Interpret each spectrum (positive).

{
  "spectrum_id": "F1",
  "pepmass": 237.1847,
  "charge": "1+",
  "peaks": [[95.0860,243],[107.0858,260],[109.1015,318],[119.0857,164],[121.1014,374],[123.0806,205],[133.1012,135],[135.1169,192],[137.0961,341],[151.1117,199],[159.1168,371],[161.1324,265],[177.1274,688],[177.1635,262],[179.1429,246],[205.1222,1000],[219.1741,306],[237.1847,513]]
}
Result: The ion is C15H25O2+. Elutes at 9.1 min.
Annotated peaks: 95.0860 = C7H11+ (loss of C8H14O2); 107.0858 = C8H11+ (loss of C7H14O2); 109.1015 = C8H13+ (loss of C7H12O2); 119.0857 = C9H11+ (loss of C6H14O2); 151.1117 = C10H15O+ (loss of C5H10O); 159.1168 = C12H15+ (loss of C3H10O2); 161.1324 = C12H17+ (loss of C3H8O2); 177.1274 = C12H17O+ (loss of C3H8O); 177.1635 = C13H21+ (loss of C2H4O2); 179.1429 = C12H19O+ (loss of C3H6O); 219.1741 = C15H23O+ (loss of H2O); 237.1847 = precursor

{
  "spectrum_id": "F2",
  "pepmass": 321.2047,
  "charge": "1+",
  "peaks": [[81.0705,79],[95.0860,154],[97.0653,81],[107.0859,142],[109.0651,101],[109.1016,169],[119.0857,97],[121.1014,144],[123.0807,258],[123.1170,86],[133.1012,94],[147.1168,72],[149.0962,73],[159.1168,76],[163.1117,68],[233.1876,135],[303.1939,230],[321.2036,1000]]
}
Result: Precursor loses H2O to 303.1939. Small ions: 163.1117 C11H15O+, 159.1168 C12H15+, 147.1168 C11H15+, 123.1170 C9H15+, 119.0857 C9H11+, 109.1016 C8H13+, 109.0651 C7H9O+, 107.0859 C8H11+, 97.0653 C6H9O+, 95.0860 C7H11+, 81.0705 C6H9+. No confident formula. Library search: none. Elutes at 9.2 min.

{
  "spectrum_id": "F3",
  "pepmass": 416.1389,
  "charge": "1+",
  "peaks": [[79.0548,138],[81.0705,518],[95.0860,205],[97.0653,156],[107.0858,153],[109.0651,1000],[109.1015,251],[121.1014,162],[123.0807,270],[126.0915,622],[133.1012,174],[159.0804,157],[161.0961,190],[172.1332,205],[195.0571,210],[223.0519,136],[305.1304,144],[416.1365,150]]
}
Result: Best ion formula, uncertain: C20H28Cl2NO4+. This ion alone may not settle the call. Elutes at 9.2 min.
Annotated peaks: 79.0548 = C6H7+; 81.0705 = C6H9+; 95.0860 = C7H11+; 97.0653 = C6H9O+; 107.0858 = C8H11+; 109.0651 = C7H9O+; 109.1015 = C8H13+; 126.0915 = C7H12NO+; 159.0804 = C11H11O+; 161.0961 = C11H13O+; 172.1332 = C9H18NO2+; 195.0571 = C11H12ClO+; 223.0519 = C12H12ClO2+ (loss of C8H16ClNO2); 305.1304 = C18H22ClO2+ (loss of C2H6ClNO2); 416.1365 = precursor

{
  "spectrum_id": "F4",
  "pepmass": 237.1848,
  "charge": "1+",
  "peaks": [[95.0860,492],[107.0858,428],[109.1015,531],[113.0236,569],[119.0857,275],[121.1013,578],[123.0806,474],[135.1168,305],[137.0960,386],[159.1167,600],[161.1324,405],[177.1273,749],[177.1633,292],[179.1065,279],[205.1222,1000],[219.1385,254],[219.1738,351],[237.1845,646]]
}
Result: The ion is C15H25O2+. Elutes at 9.2 min.
Annotated peaks: 95.0860 = C7H11+ (loss of C8H14O2); 107.0858 = C8H11+ (loss of C7H14O2); 109.1015 = C8H13+ (loss of C7H12O2); 119.0857 = C9H11+ (loss of C6H14O2); 159.1167 = C12H15+ (loss of C3H10O2); 161.1324 = C12H17+ (loss of C3H8O2); 177.1273 = C12H17O+ (loss of C3H8O); 177.1633 = C13H21+ (loss of C2H4O2); 179.1065 = C11H15O2+ (loss of C4H10); 237.1845 = precursor

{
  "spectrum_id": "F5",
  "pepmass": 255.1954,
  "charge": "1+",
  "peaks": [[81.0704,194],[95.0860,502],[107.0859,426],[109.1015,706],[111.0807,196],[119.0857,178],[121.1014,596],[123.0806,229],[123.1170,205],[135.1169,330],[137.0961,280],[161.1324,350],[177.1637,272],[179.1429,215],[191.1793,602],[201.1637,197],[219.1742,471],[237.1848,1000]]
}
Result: C15H27O3+; most likely C15H26O3 as [M+H]+. No structure assigned. Elutes at 9.3 min.
Annotated peaks: 81.0704 = C6H9+ (loss of C9H18O3); 95.0860 = C7H11+ (loss of C8H16O3); 107.0859 = C8H11+ (loss of C7H16O3); 109.1015 = C8H13+ (loss of C7H14O3); 111.0807 = C7H11O+ (loss of C8H16O2); 119.0857 = C9H11+ (loss of C6H16O3); 123.1170 = C9H15+ (loss of C6H12O3); 161.1324 = C12H17+ (loss of C3H10O3); 177.1637 = C13H21+ (loss of C2H6O3); 179.1429 = C12H19O+ (loss of C3H8O2); 191.1793 = C14H23+ (loss of CH2O2 + H2O); 201.1637 = C15H21+ (loss of 3 H2O); 219.1742 = C15H23O+ (loss of 2 H2O); 237.1848 = C15H25O2+ (loss of H2O)

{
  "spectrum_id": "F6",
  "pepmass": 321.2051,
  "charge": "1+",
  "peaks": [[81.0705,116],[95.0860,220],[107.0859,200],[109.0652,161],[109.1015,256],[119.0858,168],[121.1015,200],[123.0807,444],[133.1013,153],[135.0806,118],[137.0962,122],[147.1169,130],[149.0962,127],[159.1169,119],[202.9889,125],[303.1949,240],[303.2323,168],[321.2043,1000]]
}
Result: Precursor loses H2O to 303.1949. Small ions: 159.1169 C12H15+, 147.1169 C11H15+, 119.0858 C9H11+, 109.1015 C8H13+, 109.0652 C7H9O+, 107.0859 C8H11+, 95.0860 C7H11+, 81.0705 C6H9+. No confident formula. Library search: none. Elutes at 9.4 min.

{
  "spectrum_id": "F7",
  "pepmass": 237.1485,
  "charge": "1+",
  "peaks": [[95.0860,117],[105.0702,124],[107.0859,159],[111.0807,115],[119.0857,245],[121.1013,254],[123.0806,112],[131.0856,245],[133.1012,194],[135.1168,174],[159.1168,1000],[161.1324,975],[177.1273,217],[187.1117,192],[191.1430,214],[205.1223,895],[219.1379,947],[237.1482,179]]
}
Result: C14H21O3+; most likely C14H20O3 as [M+H]+. No structure assigned. Elutes at 9.5 min.
Annotated peaks: 95.0860 = C7H11+ (loss of C7H10O3); 105.0702 = C8H9+ (loss of C6H12O3); 107.0859 = C8H11+ (loss of C6H10O3); 111.0807 = C7H11O+ (loss of C7H10O2); 119.0857 = C9H11+ (loss of C5H10O3); 131.0856 = C10H11+ (loss of C4H10O3); 159.1168 = C12H15+ (loss of C2H6O3); 161.1324 = C12H17+ (loss of C2H4O3); 177.1273 = C12H17O+ (loss of C2H4O2); 187.1117 = C13H15O+ (loss of CH6O2); 191.1430 = C13H19O+ (loss of CH2O2); 205.1223 = C13H17O2+ (loss of CH4O); 219.1379 = C14H19O2+ (loss of H2O); 237.1482 = precursor

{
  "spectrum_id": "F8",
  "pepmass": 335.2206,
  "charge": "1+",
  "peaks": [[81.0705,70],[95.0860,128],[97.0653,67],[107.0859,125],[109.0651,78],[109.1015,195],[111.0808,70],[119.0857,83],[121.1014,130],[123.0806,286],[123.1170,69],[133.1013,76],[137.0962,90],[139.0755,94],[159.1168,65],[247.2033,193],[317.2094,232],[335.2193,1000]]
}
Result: C18H32NaO4+; most likely C18H32O4 as [M+Na]+. No structure assigned. Elutes at 9.6 min.
Annotated peaks: 81.0705 = C6H9+; 95.0860 = C7H11+; 97.0653 = C6H9O+; 107.0859 = C8H11+; 109.0651 = C7H9O+; 109.1015 = C8H13+; 111.0808 = C7H11O+; 119.0857 = C9H11+; 123.1170 = C9H15+; 139.0755 = C8H11O2+ (loss of C10H21NaO2); 159.1168 = C12H15+ (loss of C6H17NaO4); 247.2033 = C15H28NaO+ (loss of C3H4O3); 317.2094 = C18H30NaO3+ (loss of H2O); 335.2193 = precursor

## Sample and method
Source given for the study: environmental samples
Instrument: Q Exactive
Material: seawater dissolved organic matter
Method: positive mode
Extract: PPL solid-phase extraction
Data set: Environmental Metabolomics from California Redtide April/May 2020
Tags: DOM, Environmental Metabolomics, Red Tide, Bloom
